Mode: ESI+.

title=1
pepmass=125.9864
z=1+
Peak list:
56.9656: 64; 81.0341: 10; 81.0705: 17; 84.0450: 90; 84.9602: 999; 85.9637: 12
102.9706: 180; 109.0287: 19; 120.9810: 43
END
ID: Probably not a sample metabolite as such: calcium adduct ion, CaC3H4NO2+. (p = 0.65). tR 4.0 min.

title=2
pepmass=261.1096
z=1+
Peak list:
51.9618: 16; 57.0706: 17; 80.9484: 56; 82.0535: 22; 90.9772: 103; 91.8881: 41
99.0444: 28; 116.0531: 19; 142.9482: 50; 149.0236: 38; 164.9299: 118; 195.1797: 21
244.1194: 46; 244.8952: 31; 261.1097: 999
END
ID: Ion formula C13H18NaO4+; adduct and structure open. Another ion of the same compound would help confirm this. tR 3.9 min.

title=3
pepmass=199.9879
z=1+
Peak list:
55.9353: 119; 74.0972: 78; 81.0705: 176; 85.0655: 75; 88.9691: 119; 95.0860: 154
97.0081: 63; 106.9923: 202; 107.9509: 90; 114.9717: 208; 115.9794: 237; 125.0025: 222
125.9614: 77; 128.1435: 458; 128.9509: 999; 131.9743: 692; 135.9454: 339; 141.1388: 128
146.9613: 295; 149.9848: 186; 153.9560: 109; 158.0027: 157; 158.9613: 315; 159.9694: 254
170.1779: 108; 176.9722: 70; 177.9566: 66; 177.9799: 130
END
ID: Likely inorganic or metal-containing ion. (p = 0.80). tR 3.9 min.

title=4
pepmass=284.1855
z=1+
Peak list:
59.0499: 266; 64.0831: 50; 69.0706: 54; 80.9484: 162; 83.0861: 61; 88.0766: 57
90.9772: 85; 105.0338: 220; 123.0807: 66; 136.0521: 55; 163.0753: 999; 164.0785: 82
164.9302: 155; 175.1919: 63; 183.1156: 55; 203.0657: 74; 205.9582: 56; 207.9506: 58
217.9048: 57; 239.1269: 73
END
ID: Tentative composition C15H26NO4+. Much of the strong signal is not assigned to this ion. tR 3.9 min.

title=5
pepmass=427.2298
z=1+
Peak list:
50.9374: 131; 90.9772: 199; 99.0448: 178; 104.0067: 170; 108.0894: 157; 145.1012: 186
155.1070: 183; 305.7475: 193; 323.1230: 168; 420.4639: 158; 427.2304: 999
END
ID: Ion formula C20H36NaO8+; adduct and structure open. A better scan would help confirm this. tR 3.9 min.

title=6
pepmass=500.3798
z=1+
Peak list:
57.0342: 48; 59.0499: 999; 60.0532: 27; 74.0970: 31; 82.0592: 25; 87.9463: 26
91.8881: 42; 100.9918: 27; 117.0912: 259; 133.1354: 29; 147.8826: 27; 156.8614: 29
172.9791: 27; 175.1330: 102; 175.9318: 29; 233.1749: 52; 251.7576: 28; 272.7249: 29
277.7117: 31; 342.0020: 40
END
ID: [M+NH4]+ of C24H50O9, probably PPG (8), CC(O)COC(C)COC(C)COC(C)COC(C)COC(C)COC(C)COC(C)CO. (p = 0.70). tR 4.0 min.
Possible structures for C24H50O9 [M+NH4]+ (probability): PPG (8), CC(O)COC(C)COC(C)COC(C)COC(C)COC(C)COC(C)COC(C)CO, p=0.70; CC(O)COC(C)COC(C)COC(C)COCC(C)OCC(C)OCC(C)OCC(C)O, p=0.06; something else, p=0.24
Fragment ions: 233.1749 C12H25O4+; 175.1330 C9H19O3+; 117.0912 C6H13O2+; 59.0499 C3H7O+; 57.0342 C3H5O+

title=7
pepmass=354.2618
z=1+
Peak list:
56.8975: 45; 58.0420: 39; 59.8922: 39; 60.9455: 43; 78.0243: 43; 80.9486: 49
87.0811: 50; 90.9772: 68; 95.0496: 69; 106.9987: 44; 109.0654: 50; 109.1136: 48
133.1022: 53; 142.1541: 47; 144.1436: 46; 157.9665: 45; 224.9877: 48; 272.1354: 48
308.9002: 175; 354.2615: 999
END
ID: Ion formula C18H37NNaO4+; adduct and structure open. Another ion of the same compound would help confirm this. tR 3.9 min.

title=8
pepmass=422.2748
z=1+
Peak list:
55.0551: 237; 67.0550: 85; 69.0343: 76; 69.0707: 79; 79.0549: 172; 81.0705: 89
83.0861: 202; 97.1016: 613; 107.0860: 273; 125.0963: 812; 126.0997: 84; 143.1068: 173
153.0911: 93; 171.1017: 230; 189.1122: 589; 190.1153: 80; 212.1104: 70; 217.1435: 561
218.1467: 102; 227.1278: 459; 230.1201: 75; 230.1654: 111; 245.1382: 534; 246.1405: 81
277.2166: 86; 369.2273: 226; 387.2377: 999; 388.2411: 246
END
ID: Tentative composition C20H40NO8+. tR 3.9 min.
Fragment ions: 387.2377 C20H35O7+; 369.2273 C20H33O6+; 277.2166 C18H29O2+; 245.1382 C12H21O5+; 227.1278 C12H19O4+; 217.1435 C11H21O4+; 189.1122 C9H17O4+; 171.1017 C9H15O3+; 153.0911 C9H13O2+; 143.1068 C8H15O2+; 125.0963 C8H13O+; 107.0860 C8H11+; 97.1016 C7H13+; 83.0861 C6H11+; 81.0705 C6H9+; 79.0549 C6H7+; 69.0707 C5H9+; 69.0343 C4H5O+; 67.0550 C5H7+; 55.0551 C4H7+

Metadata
Organism or sample type: Homo sapiens
Acquired on: Q Exactive
Study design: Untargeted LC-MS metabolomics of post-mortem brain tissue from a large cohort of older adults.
Material: brain tissue
Dataset: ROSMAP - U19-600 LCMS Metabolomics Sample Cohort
